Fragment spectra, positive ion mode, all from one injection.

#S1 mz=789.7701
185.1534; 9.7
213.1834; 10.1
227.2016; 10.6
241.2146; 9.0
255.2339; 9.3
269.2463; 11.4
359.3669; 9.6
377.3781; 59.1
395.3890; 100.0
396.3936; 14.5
The ion at 395.3890 would be the monomer if this is a proton-bound dimer. No confident formula. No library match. Eluted at 18.2 min.

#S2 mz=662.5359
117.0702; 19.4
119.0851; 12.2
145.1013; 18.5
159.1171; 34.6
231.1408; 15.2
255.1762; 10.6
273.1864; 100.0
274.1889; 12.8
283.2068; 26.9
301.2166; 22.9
By mass alone: 159.1171 C12H15+, 145.1013 C11H13+, 119.0851 C9H11+, 117.0702 C9H9+. No confident formula. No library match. Eluted at 17.6 min.

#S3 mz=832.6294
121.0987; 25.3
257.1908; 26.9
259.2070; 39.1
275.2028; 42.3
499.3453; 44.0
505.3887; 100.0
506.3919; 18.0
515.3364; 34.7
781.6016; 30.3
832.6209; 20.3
No confident formula. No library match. Eluted at 18.0 min.

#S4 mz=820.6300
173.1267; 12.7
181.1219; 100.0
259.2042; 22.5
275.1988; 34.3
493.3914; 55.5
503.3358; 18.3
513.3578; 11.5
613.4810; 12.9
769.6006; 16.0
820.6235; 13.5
No confident formula. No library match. Eluted at 18.0 min.

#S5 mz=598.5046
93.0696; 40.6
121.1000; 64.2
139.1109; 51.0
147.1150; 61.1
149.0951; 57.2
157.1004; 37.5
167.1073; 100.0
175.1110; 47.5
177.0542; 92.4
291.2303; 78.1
By mass alone: 157.1004 C12H13+, 93.0696 C7H9+. No confident formula. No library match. Eluted at 18.0 min.

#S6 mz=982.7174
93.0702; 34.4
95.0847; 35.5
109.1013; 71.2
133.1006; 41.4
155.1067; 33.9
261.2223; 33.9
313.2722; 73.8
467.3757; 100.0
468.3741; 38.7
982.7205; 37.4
By mass alone: 155.1067 C9H15O2+, 109.1013 C8H13+, 95.0847 C7H11+, 93.0702 C7H9+. No confident formula. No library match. Eluted at 17.8 min.

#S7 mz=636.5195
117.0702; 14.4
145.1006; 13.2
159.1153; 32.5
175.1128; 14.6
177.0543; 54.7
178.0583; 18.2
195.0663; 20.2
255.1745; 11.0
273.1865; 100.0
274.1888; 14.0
By mass alone: 145.1006 C11H13+, 117.0702 C9H9+. No confident formula. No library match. Eluted at 17.6 min.

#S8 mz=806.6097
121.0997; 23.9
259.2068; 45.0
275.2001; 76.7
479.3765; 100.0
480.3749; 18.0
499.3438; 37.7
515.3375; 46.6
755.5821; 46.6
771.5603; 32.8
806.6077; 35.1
No confident formula. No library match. Eluted at 17.9 min.

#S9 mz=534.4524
121.1011; 13.3
133.1010; 16.8
135.1158; 15.9 (C10H15+)
149.1323; 19.1 (C11H17+)
159.1166; 33.3 (C12H15+)
173.1326; 19.0 (C13H17+)
241.1960; 23.7
259.2056; 52.7 (C18H27O+)
291.2334; 100.0
292.2377; 11.1
Best ion formula, uncertain: C33H60NO4+. Eluted at 17.8 min.
Possible structures for C33H56O4 [M+NH4]+ (probability): CCC=CCC=CCC=CCC=CCCCCCCC(=O)OC(CCCCCC)CCCCCC(=O)O 13%; CCC=CCC=CCC=CCC=CCCC(=O)OC(CCCCCCCC)CCCCCCCC(=O)O 4%; CCC=CCC=CCC=CCC=CCCCCCCCCC(=O)OC(CCCC)CCCCCC(=O)O 3%; 9-heptanoyloxyhexacosa-14,17,20,23-tetraenoic acid, CCC=CCC=CCC=CCC=CCCCCC(CCCCCCCC(=O)O)OC(=O)CCCCCC 3%; other 77%

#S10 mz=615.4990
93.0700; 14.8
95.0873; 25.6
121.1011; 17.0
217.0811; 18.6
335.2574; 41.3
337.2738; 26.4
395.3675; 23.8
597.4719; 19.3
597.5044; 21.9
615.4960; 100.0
The ion is C39H67O5+. Eluted at 18.3 min.

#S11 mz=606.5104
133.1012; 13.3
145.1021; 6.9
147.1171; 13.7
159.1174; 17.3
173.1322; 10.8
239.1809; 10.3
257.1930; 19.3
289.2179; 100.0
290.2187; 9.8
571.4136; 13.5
Likely formula C37H64O5 ([M+NH4]+, ion C37H68NO5+). Eluted at 17.6 min.

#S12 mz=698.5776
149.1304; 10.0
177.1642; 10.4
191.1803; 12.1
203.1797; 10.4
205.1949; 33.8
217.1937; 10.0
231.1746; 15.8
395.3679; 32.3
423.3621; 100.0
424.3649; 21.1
No confident formula. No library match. Eluted at 18.1 min.

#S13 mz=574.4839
119.0849; 24.3 (C9H11+)
121.1005; 30.9
133.1009; 48.9
147.1167; 37.6 (C11H15+)
159.1168; 22.2 (C12H15+)
161.1322; 73.6 (C12H17+)
173.1322; 22.7 (C13H17+)
239.1800; 54.7 (C18H23+)
257.1905; 28.4 (C18H25O+)
275.2022; 100.0
The ion is C36H64NO4+. Eluted at 17.7 min.

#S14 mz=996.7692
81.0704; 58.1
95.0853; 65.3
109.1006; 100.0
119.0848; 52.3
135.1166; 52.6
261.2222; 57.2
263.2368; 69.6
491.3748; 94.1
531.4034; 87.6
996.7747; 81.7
By mass alone: 135.1166 C10H15+, 119.0848 C9H11+, 109.1006 C8H13+, 95.0853 C7H11+, 81.0704 C6H9+. No confident formula. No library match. Eluted at 18.1 min.

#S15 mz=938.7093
121.0998; 35.8
133.1001; 35.0
147.1160; 40.5 (C11H15+)
159.1159; 34.6 (C12H15+)
259.2058; 100.0 (C18H27O+)
261.2226; 43.3
591.4423; 45.1 (C32H63O9+)
593.4581; 55.5 (C32H65O9+)
607.4374; 32.0
869.6641; 65.4
Best ion formula, uncertain: C57H96NO9+. Eluted at 18.2 min.

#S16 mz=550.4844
121.1009; 14.8
133.1002; 18.4
135.1158; 13.3 (C10H15+)
149.1322; 16.7 (C11H17+)
159.1160; 18.1 (C12H15+)
173.1321; 17.5 (C13H17+)
241.1964; 11.3
259.2066; 25.8
277.2165; 100.0 (C18H29O2+)
278.2224; 11.9
[M+NH4]+ of C34H60O4; a weak lead is 8-hexadecanoyloxyoctadeca-9,12,15-trienoic acid, CCC=CCC=CCC=CC(CCCCCCC(=O)O)OC(=O)CCCCCCCCCCCCCCC or something close to it. Eluted at 18.0 min.
Possible structures for C34H60O4 [M+NH4]+ (probability): 8-hexadecanoyloxyoctadeca-9,12,15-trienoic acid, CCC=CCC=CCC=CC(CCCCCCC(=O)O)OC(=O)CCCCCCCCCCCCCCC 19%; Mayolene-16, CCC=CCC=CC(C=CCCCCCCCC(=O)O)OC(=O)CCCCCCCCCCCCCCC 4%; other 77%

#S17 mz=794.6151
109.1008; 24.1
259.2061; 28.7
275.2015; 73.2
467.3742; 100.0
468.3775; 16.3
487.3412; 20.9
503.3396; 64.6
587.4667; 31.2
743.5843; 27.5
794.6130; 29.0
By mass alone: 109.1008 C8H13+. No confident formula. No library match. Eluted at 17.9 min.

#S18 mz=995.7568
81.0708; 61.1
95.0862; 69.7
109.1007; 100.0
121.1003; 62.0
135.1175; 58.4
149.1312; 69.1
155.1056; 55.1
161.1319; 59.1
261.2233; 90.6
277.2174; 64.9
By mass alone: 161.1319 C12H17+, 109.1007 C8H13+. No confident formula. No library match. Eluted at 17.6 min.

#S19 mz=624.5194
151.1116; 15.9 (C10H15O+)
259.2057; 18.8 (C18H27O+)
273.1862; 17.6
277.2162; 100.0 (C18H29O2+)
305.2170; 18.4
313.2746; 94.1 (C22H35N+•)
314.2770; 19.0
351.2551; 60.6
589.4841; 90.8 (C37H65O5+ loss of H2O + NH3)
590.4889; 30.6
The ion is C37H70NO6+. A better scan would help confirm this. Eluted at 17.6 min.

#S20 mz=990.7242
93.0706; 63.6 (C7H9+)
95.0856; 61.7 (C7H11+)
107.0843; 68.6 (C8H11+)
109.1005; 80.1 (C8H13+)
121.1008; 72.6
133.1016; 71.9
259.2053; 100.0 (C18H27O+)
273.1844; 59.2 (C18H25O2+)
275.2031; 88.0
339.2893; 66.0 (C21H39O3+)
Best ion formula, uncertain: C57H100NO12+. Eluted at 17.8 min.

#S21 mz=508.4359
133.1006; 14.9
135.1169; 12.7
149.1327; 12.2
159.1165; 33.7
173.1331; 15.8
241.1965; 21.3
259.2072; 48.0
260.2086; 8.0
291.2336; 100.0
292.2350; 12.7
By mass alone: 159.1165 C12H15+, 149.1327 C11H17+, 135.1169 C10H15+. No confident formula. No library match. Eluted at 17.7 min.

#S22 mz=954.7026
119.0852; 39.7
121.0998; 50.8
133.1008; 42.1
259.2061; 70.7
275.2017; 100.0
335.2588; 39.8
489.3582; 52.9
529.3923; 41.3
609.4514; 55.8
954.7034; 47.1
By mass alone: 119.0852 C9H11+. No confident formula. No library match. Eluted at 17.6 min.

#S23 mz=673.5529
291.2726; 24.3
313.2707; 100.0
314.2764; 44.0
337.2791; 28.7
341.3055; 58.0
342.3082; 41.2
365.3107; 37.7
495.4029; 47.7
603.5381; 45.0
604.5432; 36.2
No confident formula. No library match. Eluted at 18.2 min.

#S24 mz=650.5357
91.0537; 15.3 (C7H7+)
119.0846; 18.9 (C9H11+)
131.0846; 25.4 (C10H11+)
133.1018; 20.0
145.1008; 21.4 (C11H13+)
147.1152; 14.3
159.1158; 16.4 (C12H15+)
173.1312; 15.9 (C13H17+)
257.1890; 16.1 (C18H25O+)
289.2161; 100.0 (C19H29O2+)
Likely formula C39H68O6 ([M+NH4]+, ion C39H72NO6+). Eluted at 18.3 min.

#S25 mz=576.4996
121.1002; 11.5
133.1005; 20.1
135.1159; 17.3 (C10H15+)
149.1314; 21.1 (C11H17+)
159.1160; 19.5 (C12H15+)
173.1316; 16.4 (C13H17+)
241.1955; 14.6 (C18H25+)
259.2052; 23.1 (C18H27O+)
277.2172; 100.0
278.2199; 12.2
Likely formula C36H62O4 ([M+NH4]+, ion C36H66NO4+). Eluted at 18.0 min.

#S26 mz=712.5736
171.1374; 100.0 (C10H19O2+)
225.1845; 35.7 (C14H25O2+)
243.1956; 13.2 (C14H27O3+)
267.1963; 35.2 (C19H25N+•)
269.1756; 78.4 (C18H23NO+•)
295.1705; 16.5
313.1809; 64.5
411.3490; 48.6
439.3074; 76.0
579.4630; 34.0
Best ion formula, uncertain: C41H78NO8+. Eluted at 17.8 min.

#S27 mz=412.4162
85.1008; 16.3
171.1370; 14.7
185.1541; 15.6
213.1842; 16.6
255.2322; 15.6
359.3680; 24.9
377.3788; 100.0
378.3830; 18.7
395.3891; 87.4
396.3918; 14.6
Neutral losses: NH3 to 395.3891, H2O + NH3 to 377.3788. By mass alone: 85.1008 C6H13+. No confident formula. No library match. Eluted at 18.1 min.

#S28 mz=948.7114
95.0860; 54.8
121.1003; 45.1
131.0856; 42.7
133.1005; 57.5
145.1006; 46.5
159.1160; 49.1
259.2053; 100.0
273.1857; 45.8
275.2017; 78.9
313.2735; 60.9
By mass alone: 159.1160 C12H15+, 145.1006 C11H13+, 131.0856 C10H11+, 95.0860 C7H11+. No confident formula. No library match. Eluted at 17.9 min.

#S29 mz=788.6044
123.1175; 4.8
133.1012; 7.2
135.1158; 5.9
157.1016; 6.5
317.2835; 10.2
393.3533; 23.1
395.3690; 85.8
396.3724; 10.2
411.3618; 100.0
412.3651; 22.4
By mass alone: 135.1158 C10H15+. No confident formula. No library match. Eluted at 17.9 min.

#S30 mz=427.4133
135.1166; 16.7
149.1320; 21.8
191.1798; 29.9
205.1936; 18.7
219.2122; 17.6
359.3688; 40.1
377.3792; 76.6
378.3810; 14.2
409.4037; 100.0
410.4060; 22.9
By mass alone: 149.1320 C11H17+, 135.1166 C10H15+. No confident formula. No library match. Eluted at 17.9 min.

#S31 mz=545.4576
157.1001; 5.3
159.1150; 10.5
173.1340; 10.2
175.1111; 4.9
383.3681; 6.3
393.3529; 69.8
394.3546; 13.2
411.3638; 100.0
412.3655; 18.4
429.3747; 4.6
Best ion formula, uncertain: C35H61O4+. Much of the strong signal is not assigned to this ion. Eluted at 18.0 min.

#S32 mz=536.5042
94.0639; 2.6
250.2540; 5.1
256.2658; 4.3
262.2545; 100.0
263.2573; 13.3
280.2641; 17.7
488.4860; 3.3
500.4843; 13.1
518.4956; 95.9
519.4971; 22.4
The ion is C34H66NO3+. A better scan would help confirm this. Eluted at 17.5 min.

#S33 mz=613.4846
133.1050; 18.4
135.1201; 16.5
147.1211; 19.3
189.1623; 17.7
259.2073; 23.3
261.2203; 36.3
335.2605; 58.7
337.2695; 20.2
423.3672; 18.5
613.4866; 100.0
No confident formula. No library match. Eluted at 17.6 min.

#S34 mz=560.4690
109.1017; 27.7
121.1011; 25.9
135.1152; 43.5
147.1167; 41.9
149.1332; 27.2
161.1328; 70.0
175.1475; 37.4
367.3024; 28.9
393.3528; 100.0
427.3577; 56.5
By mass alone: 161.1328 C12H17+, 147.1167 C11H15+, 109.1017 C8H13+. No confident formula. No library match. Eluted at 17.9 min.

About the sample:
Organism or sample type: Euphorbia segetalis
MS platform: Maxis II q-TOF
Preparation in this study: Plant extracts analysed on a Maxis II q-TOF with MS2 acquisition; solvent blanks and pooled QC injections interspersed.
Dataset: Various plant parts
Keywords: Euphorbia, LC-MS
